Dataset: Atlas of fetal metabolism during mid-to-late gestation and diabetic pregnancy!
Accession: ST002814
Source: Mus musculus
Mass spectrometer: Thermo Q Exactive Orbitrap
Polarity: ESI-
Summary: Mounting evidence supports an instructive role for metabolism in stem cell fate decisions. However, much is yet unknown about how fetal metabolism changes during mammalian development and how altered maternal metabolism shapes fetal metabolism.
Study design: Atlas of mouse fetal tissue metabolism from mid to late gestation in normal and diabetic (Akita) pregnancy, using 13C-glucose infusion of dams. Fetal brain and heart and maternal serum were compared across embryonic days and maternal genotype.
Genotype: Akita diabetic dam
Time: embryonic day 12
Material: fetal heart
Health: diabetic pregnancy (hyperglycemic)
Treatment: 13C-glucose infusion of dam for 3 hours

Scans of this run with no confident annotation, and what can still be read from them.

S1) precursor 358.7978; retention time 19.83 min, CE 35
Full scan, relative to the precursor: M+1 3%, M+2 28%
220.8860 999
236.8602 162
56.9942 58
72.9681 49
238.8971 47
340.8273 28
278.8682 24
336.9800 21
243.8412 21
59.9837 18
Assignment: Likely inorganic or metal-containing ion.

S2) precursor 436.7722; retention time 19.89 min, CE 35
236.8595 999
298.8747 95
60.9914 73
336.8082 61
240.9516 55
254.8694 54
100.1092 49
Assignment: Likely inorganic or metal-containing ion. This scan alone may not settle the call.

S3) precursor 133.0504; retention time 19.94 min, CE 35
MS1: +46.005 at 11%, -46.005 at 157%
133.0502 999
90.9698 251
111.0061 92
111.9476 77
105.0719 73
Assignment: Tentative composition C5H9O4-.

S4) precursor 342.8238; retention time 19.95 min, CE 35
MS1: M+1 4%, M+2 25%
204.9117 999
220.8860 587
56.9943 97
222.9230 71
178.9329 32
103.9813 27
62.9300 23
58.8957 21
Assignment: Likely inorganic or metal-containing ion.

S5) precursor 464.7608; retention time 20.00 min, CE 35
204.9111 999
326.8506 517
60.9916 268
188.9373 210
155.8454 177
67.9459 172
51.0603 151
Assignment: Likely inorganic or metal-containing ion.

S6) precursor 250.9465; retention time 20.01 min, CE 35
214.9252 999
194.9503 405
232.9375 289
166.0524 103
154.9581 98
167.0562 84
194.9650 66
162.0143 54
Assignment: Likely inorganic or metal-containing ion.

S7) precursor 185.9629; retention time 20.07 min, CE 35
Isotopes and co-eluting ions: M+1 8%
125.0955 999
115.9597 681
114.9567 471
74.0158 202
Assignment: Likely inorganic or metal-containing ion. This scan alone may not settle the call.

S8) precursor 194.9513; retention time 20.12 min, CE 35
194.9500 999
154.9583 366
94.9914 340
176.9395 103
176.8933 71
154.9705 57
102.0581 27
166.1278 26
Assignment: Likely inorganic or metal-containing ion.

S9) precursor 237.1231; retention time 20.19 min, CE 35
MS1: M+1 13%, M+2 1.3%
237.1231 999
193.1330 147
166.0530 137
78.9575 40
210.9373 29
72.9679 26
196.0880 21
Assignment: Tentative composition C12H17N2O3-. This scan alone may not settle the call.

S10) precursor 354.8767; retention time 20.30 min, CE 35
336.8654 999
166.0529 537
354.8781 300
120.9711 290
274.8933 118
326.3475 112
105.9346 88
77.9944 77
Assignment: Likely inorganic or metal-containing ion. This scan alone may not settle the call.

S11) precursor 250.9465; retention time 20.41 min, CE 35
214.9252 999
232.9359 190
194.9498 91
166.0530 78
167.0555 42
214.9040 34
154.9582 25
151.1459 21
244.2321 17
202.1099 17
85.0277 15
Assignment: Likely inorganic or metal-containing ion.

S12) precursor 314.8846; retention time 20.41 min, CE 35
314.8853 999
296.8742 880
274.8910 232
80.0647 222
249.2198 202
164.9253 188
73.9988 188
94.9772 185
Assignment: Likely inorganic or metal-containing ion.

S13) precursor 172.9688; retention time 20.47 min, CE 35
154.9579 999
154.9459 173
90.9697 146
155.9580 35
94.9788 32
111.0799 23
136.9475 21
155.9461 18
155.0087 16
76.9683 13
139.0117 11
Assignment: Likely inorganic or metal-containing ion.

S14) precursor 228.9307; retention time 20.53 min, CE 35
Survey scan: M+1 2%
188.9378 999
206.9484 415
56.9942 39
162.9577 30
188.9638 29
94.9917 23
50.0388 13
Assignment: Likely inorganic or metal-containing ion.

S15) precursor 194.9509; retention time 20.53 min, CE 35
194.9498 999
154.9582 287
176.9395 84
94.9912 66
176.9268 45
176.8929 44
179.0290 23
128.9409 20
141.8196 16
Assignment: Likely inorganic or metal-containing ion.

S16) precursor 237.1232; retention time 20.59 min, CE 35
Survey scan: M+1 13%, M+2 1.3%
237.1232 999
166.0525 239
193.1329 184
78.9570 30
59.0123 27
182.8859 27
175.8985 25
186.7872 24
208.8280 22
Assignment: Tentative composition C12H17N2O3-. This scan alone may not settle the call.

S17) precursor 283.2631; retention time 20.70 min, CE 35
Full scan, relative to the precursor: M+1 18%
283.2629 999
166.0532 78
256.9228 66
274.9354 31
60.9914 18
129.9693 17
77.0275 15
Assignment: Tentative composition C18H35O2-.

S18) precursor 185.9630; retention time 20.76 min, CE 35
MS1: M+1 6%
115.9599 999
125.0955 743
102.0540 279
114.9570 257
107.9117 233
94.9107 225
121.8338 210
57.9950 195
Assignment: Likely inorganic or metal-containing ion. This scan alone may not settle the call.

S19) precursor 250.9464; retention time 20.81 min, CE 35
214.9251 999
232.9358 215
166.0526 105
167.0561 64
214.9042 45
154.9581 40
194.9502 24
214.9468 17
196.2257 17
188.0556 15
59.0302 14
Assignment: Likely inorganic or metal-containing ion.
